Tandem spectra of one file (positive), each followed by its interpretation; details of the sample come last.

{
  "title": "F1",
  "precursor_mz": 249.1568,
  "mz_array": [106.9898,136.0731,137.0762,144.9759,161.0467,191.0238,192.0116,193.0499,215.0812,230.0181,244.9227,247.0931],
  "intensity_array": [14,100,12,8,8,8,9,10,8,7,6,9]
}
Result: Tentative composition C12H22N2NaO2+. Another ion of the same compound would help confirm this. (p = 0.51). RT = 1.6 min.
Peak assignments: 136.0731: C6H11NNaO+

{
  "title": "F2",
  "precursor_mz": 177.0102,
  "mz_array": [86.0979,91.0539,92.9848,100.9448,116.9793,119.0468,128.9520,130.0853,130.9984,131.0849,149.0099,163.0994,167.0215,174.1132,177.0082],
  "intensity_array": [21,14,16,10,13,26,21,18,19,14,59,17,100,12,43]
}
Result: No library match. No confident formula. RT = 1.7 min

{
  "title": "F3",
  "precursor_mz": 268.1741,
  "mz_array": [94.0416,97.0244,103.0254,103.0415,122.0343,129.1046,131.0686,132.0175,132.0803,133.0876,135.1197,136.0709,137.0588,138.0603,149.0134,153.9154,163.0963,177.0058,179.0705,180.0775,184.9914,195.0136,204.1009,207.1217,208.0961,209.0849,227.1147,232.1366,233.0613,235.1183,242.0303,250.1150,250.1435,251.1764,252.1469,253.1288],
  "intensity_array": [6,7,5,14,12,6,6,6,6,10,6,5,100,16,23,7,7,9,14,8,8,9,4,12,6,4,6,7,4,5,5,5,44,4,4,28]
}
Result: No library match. No confident formula. RT = 2.0 min

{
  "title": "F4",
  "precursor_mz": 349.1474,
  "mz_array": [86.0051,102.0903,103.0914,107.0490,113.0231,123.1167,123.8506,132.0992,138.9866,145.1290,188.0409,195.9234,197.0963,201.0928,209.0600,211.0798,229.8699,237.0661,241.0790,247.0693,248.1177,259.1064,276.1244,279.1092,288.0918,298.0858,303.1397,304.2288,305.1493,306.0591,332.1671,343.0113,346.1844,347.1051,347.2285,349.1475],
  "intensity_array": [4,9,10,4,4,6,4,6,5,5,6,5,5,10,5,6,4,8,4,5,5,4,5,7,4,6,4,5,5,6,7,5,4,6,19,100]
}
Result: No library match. No confident formula. Small ions: 123.1167 C9H15+, 113.0231 C5H5O3+. RT = 2.1 min

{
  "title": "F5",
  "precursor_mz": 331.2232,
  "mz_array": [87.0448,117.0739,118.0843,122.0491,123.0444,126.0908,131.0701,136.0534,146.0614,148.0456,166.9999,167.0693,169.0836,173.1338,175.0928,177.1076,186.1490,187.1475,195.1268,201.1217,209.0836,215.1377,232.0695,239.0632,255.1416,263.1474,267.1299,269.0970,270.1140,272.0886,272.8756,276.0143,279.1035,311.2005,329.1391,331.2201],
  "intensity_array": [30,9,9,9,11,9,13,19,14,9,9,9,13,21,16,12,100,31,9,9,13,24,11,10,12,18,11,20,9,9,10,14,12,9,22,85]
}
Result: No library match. Candidate ion formulas, none certain: C16H31N2O5+ (28% of fragment height). Small ions: 123.0444 C7H7O2+, 87.0448 C4H7O2+. RT = 2.3 min

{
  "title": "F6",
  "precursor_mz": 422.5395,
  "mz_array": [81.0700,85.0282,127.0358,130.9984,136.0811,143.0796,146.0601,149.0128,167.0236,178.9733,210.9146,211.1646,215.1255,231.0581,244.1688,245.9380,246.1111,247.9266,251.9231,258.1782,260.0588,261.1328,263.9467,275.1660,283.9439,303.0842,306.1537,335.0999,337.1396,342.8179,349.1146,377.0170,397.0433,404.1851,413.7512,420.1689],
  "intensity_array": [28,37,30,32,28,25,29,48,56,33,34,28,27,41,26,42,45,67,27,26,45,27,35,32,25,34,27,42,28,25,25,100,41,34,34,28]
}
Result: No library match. No confident formula. Small ions: 85.0282 C4H5O2+, 81.0700 C6H9+. RT = 2.4 min

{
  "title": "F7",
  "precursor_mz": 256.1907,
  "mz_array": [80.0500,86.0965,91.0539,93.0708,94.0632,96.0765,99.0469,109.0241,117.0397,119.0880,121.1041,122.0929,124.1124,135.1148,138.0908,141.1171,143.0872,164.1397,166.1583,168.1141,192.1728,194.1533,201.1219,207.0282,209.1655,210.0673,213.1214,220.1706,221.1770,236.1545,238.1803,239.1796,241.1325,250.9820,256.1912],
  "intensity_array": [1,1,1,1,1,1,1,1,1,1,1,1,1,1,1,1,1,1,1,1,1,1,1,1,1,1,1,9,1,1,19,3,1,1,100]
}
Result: Tentative composition C14H26NO3+. This spectrum alone may not be enough to confirm it. (p = 0.66). RT = 2.4 min.
Peak assignments: 256.1912: C14H26NO3+ (precursor) | 238.1803: C14H24NO2+ | 220.1706: C14H22NO+ | 124.1124: C8H14N+

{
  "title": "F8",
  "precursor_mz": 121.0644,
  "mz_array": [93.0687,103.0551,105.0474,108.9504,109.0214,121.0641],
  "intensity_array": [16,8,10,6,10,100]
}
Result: Tentative composition C8H9O+. RT = 2.7 min

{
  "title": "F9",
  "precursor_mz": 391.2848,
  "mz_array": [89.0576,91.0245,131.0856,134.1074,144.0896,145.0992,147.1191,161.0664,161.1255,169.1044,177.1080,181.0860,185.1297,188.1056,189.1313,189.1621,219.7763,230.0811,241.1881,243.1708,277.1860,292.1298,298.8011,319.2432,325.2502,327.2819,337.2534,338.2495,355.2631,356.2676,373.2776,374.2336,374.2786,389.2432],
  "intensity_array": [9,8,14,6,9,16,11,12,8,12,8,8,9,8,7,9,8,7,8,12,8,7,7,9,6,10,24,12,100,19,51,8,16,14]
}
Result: The ion is C24H39O4+. RT = 3.6 min

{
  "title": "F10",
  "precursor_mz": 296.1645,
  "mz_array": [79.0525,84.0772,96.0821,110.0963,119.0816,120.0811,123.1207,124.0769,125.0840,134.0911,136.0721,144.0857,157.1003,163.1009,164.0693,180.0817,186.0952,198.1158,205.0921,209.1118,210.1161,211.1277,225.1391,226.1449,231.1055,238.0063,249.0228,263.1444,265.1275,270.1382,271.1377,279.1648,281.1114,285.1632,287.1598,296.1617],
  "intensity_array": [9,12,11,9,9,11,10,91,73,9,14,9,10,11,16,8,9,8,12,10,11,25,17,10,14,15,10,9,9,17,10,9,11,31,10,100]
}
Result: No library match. No confident formula. Small ions: 120.0811 C8H10N+, 119.0816 C4H11N2O2+, 110.0963 C7H12N+. RT = 3.9 min

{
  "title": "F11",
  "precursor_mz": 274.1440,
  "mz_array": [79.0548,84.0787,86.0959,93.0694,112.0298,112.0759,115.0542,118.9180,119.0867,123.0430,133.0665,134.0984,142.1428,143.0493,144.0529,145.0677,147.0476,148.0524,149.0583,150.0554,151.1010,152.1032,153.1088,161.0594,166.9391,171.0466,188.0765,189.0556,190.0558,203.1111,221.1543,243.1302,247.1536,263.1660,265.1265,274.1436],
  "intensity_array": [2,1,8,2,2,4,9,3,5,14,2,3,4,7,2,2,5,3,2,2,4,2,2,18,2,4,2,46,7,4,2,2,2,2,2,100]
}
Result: C16H20NO3+; most likely C16H19NO3 as [M+H]+. No structure assigned. A better scan would help confirm this. (p = 0.75). RT = 3.9 min.
Peak assignments: 274.1436: C16H20NO3+ (precursor) | 189.0556: C11H9O3+ | 161.0594: C10H9O2+ | 150.0554: C8H8NO2+ | 143.0493: C10H7O+ | 115.0542: C9H7+ | 112.0759: C6H10NO+ | 86.0959: C5H12N+ | 79.0548: C6H7+
Chance of each structure for C16H19NO3 [M+H]+: O=C(C=CC=Cc1ccc(O)c(O)c1)N1CCCCC1 (13%) | not listed (87%)

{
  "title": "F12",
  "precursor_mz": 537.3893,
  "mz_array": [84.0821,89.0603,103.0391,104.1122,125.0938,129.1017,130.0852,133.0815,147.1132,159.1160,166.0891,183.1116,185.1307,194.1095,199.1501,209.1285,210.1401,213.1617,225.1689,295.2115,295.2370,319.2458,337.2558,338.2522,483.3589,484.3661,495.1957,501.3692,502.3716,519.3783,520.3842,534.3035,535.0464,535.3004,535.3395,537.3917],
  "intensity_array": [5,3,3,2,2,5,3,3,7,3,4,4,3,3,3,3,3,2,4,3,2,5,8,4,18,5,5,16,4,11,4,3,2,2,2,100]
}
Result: The ion is C30H53N2O6+. A better scan would help confirm this. RT = 4.0 min

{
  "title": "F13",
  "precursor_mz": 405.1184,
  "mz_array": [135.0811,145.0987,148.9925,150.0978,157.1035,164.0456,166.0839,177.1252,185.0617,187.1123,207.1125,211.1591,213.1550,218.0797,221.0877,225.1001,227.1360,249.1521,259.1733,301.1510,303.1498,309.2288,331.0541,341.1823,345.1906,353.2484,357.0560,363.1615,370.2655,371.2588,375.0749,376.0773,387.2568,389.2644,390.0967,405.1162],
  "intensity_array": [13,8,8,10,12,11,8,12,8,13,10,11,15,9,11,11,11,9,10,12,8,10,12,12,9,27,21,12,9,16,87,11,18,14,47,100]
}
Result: Tentative composition C20H21O9+. Some main peaks are unassigned, so the spectrum may be mixed. RT = 4.0 min

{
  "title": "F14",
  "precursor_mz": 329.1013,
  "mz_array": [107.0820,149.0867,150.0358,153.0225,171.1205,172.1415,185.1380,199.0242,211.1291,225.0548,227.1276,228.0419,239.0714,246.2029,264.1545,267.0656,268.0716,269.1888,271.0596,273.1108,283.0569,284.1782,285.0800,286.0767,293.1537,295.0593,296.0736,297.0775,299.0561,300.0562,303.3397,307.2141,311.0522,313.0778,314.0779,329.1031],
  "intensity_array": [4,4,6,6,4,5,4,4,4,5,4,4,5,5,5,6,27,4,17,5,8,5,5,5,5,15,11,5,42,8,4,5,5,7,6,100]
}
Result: C18H17O6+; most likely C18H16O6 as [M+H]+. No structure assigned. RT = 4.0 min

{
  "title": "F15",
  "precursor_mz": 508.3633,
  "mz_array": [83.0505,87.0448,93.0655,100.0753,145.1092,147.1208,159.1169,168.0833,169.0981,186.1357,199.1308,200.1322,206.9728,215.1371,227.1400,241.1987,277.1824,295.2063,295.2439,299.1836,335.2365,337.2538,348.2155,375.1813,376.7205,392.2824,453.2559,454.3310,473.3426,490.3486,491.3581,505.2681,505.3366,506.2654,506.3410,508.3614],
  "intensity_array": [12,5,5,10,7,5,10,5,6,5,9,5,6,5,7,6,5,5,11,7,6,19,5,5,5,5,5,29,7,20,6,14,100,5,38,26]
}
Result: Tentative composition C29H50NO6+. RT = 4.4 min

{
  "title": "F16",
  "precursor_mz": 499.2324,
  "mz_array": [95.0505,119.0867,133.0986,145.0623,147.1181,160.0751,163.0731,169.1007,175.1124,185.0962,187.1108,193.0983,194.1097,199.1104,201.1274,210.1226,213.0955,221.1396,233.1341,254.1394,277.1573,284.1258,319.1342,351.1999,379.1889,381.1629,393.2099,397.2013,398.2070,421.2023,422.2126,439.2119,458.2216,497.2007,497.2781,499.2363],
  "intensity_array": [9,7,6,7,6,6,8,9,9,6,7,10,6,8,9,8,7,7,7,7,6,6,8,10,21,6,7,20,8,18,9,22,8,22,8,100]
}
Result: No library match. No confident formula. Mass differences fit C2H4O2 to 439.2119. Small ions: 169.1007 C13H13+. RT = 4.5 min

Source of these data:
Source: Homo sapiens
Mass spectrometer: maXis
Study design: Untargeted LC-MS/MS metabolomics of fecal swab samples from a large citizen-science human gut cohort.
Material: feces
Extract: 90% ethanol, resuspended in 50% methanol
Clinical group: healthy
Project: AmericanGut3K dataset
Tags: Fecal
